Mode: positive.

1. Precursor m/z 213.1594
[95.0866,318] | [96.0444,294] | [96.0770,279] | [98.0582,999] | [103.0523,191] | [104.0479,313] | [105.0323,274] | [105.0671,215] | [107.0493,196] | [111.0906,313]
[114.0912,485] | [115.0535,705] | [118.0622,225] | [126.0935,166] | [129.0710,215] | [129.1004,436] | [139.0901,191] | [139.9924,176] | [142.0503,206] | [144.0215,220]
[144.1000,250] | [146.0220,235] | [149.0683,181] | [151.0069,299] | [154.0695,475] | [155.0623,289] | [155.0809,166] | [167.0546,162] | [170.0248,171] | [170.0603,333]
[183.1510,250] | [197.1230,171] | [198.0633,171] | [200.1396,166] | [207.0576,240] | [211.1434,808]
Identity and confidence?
Low-mass fragments fit 95.0866 C7H11+. Candidate ion formulas, none certain: C11H21N2O2+ (score 0.20, explains 60%). Eluted at 5.6 min.

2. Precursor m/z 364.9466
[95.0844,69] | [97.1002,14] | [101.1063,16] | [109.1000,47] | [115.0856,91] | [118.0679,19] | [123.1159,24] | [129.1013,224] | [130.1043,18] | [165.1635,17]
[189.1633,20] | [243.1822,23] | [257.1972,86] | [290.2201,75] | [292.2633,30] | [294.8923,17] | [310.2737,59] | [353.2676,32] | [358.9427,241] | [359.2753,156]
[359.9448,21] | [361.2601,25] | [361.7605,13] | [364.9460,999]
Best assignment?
Low-mass fragments fit 115.0856 C5H11N2O+, 101.1063 C5H13N2+, 97.1002 C7H13+. Eluted at 5.6 min.

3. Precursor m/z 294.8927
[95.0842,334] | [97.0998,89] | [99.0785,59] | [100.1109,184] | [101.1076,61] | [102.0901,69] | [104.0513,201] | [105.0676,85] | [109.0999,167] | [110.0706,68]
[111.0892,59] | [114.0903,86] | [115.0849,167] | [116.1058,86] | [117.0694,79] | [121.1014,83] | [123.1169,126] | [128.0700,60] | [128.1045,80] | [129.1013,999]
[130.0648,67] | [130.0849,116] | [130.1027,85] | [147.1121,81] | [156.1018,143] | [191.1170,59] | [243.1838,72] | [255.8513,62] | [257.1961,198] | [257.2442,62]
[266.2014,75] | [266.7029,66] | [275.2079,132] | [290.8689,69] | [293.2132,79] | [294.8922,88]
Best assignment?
Unassigned. Eluted at 5.7 min.

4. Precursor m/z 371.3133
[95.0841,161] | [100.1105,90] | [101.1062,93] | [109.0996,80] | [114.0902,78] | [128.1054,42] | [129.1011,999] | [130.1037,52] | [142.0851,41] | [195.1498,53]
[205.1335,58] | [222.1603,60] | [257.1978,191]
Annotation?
Low-mass fragments fit 101.1062 C5H13N2+, 100.1105 C6H14N+. Eluted at 5.7 min.

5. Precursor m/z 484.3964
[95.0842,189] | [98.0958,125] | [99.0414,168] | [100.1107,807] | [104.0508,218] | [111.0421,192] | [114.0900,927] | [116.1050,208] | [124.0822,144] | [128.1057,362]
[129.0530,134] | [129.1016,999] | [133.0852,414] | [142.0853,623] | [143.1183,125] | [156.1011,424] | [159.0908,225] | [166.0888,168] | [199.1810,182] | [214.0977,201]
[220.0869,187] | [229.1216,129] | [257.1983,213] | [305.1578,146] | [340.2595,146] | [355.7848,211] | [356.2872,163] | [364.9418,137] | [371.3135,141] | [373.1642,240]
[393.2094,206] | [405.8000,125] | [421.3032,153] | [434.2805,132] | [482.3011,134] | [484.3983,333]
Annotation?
Low-mass fragments fit 100.1107 C6H14N+, 98.0958 C6H12N+. Eluted at 5.7 min.

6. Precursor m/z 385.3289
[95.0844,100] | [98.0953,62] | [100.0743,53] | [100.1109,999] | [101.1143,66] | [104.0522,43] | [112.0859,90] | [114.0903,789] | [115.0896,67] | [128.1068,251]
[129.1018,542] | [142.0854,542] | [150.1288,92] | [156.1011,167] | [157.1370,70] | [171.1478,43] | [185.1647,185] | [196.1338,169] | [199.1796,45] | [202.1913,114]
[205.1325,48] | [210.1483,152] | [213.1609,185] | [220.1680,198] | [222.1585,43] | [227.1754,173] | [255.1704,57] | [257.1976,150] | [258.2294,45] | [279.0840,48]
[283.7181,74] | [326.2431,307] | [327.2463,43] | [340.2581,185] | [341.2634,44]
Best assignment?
Low-mass fragments fit 100.1109 C6H14N+, 98.0953 C6H12N+. Eluted at 5.9 min.

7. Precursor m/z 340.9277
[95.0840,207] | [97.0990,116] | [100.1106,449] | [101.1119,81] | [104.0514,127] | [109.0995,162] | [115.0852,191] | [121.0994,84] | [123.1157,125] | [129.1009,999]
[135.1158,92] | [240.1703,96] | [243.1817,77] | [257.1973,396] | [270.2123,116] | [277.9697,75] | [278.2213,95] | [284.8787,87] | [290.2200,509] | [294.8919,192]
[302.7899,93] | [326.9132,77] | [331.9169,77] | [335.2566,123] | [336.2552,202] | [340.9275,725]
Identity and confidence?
Low-mass fragments fit 115.0852 C5H11N2O+, 100.1106 C6H14N+, 97.0990 C7H13+. Eluted at 6.0 min.

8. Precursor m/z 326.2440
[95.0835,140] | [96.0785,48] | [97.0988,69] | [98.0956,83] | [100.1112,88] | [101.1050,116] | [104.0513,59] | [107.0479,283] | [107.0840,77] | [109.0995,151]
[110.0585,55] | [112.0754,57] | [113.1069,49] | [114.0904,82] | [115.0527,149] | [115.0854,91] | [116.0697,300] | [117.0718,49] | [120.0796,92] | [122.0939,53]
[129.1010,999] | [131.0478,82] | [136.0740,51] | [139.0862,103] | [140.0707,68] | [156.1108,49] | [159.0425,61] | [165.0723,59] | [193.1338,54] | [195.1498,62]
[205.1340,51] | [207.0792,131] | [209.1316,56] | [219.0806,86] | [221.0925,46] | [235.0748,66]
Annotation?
Low-mass fragments fit 116.0697 C5H10NO2+, 115.0854 C5H11N2O+, 101.1050 C5H13N2+, 100.1112 C6H14N+, 98.0956 C6H12N+, 97.0988 C7H13+. Eluted at 6.0 min.

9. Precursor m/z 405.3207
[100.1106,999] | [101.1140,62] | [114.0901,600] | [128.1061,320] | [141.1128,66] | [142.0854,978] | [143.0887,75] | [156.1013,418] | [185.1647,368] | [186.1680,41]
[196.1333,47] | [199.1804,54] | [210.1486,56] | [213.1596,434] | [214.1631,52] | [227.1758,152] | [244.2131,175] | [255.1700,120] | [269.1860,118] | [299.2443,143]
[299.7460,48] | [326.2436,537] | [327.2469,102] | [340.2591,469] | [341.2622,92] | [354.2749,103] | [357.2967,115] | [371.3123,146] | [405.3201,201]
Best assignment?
Low-mass fragments fit 100.1106 C6H14N+. Candidate ion formulas, none certain: C23H41N4O2+ (score 0.13, explains 85%). Eluted at 6.1 min.

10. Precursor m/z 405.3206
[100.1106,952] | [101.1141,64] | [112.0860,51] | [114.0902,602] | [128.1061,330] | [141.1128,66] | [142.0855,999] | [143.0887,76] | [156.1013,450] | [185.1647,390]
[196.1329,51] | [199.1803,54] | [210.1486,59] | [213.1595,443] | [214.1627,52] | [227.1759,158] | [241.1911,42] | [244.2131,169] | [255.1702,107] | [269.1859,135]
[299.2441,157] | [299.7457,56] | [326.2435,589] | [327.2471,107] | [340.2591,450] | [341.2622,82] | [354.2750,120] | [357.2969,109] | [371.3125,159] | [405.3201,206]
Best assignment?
Low-mass fragments fit 100.1106 C6H14N+. Candidate ion formulas, none certain: C23H41N4O2+ (score 0.13, explains 85%). Eluted at 6.2 min.

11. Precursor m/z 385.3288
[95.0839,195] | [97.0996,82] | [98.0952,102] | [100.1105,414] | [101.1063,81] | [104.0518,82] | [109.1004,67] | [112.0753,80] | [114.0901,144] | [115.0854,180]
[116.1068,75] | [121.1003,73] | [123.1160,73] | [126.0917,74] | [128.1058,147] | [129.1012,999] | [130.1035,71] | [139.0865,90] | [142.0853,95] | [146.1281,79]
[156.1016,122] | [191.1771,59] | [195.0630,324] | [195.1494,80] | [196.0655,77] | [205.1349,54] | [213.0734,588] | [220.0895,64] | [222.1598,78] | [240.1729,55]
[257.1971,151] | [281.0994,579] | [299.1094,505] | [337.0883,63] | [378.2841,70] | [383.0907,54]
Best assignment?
Low-mass fragments fit 146.1281 C6H16N3O+, 115.0854 C5H11N2O+, 101.1063 C5H13N2+, 100.1105 C6H14N+, 98.0952 C6H12N+, 97.0996 C7H13+. Eluted at 6.2 min.

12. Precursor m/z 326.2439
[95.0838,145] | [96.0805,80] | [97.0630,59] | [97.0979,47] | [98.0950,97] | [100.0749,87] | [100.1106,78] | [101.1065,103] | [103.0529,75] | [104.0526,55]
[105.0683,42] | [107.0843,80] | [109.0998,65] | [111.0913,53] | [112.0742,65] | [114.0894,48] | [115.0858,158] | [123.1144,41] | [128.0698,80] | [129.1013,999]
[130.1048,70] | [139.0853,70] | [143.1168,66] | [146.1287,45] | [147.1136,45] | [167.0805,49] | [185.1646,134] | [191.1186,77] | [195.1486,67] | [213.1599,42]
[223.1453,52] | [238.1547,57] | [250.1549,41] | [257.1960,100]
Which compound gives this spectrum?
Low-mass fragments fit 115.0858 C5H11N2O+, 101.1065 C5H13N2+, 100.1106 C6H14N+, 98.0950 C6H12N+. Eluted at 6.3 min.

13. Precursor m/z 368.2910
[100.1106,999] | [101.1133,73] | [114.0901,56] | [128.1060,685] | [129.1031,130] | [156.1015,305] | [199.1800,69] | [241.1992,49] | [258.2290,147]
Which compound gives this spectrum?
Low-mass fragments fit 100.1106 C6H14N+. Eluted at 6.3 min.

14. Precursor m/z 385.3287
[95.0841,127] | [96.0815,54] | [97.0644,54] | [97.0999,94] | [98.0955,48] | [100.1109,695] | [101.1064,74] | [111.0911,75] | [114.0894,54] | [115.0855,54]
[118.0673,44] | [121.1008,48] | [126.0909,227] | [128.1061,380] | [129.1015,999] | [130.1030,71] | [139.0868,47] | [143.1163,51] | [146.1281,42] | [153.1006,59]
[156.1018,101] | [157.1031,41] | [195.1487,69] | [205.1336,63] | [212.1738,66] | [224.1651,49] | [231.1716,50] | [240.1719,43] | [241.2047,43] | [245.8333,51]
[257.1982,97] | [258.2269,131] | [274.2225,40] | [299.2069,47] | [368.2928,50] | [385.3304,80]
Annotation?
Low-mass fragments fit 115.0855 C5H11N2O+, 101.1064 C5H13N2+, 100.1109 C6H14N+, 97.0999 C7H13+, 96.0815 C6H10N+. Eluted at 6.4 min.

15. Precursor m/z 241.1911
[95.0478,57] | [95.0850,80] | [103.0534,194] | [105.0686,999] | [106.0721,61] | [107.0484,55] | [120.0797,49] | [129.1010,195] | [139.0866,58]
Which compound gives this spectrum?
Candidate ion formulas, none certain: C13H25N2O2+ (score 0.46, explains 85%). Eluted at 6.4 min.

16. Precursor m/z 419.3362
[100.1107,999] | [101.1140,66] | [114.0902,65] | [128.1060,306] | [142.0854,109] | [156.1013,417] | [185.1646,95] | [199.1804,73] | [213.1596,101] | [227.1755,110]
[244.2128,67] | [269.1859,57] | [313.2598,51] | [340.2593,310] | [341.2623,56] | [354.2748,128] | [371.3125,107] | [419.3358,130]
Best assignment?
Low-mass fragments fit 100.1107 C6H14N+. Candidate ion formulas, none certain: C24H43N4O2+ (score 0.20, explains 84%). Eluted at 6.5 min.

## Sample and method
Organism or sample type: Photorhabdus or Xenorhabdus
Acquired on: impact
Preparation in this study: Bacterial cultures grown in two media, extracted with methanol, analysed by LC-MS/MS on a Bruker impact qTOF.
Extract: methanol
Method: Bruker impact qTOF LC-MS/MS
Material: bacterial culture extract
Title: PhotoXeno Thai screen
